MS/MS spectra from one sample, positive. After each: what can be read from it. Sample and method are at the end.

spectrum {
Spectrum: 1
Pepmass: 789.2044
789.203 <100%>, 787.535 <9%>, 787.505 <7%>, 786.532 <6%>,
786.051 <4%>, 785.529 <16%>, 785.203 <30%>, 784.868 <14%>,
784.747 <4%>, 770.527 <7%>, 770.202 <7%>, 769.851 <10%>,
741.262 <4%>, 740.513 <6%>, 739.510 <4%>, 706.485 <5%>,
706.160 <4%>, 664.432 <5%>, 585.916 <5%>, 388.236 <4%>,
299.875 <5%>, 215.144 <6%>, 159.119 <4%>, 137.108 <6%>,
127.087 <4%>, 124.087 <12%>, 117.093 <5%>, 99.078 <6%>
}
Small ions: 127.087 C6H11N2O+, 124.087 C6H10N3+. Retention time: 10.1 min.

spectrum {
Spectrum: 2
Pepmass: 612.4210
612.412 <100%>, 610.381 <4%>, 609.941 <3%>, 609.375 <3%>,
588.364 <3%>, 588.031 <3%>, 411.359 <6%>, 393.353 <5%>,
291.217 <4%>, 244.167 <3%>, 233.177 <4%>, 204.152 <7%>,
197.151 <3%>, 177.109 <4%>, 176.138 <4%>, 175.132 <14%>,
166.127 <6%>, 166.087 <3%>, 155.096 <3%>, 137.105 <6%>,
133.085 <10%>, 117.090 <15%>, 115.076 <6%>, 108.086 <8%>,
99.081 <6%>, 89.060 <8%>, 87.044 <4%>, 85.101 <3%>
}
Small ions: 115.076 C6H11O2+, 89.060 C4H9O2+, 87.044 C4H7O2+, 85.101 C6H13+. Commonly read as 89.060 (polyethylene glycol unit), though other structures fit. Retention time: 7.2 min.

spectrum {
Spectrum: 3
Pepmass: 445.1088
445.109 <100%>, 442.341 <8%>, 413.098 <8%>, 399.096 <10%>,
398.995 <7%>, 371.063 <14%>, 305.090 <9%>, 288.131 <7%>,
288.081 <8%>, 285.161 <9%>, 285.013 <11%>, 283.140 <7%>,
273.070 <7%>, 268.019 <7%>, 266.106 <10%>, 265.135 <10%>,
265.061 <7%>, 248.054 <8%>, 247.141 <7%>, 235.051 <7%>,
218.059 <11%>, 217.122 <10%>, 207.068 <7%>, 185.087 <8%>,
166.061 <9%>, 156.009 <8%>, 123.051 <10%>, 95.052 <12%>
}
Tentative composition C20H22NaO10+. This ion alone may not settle the call. Retention time: 1.5 min.

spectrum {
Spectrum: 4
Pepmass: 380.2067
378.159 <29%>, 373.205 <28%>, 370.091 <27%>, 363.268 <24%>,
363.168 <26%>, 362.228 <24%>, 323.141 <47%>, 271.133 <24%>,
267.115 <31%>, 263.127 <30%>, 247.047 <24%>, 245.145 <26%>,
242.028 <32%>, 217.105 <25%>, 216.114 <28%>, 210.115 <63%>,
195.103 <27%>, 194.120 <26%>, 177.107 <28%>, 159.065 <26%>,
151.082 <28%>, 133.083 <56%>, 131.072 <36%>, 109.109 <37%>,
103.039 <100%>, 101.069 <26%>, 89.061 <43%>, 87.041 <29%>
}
Tentative composition C20H30NO6+. Retention time: 3.0 min.
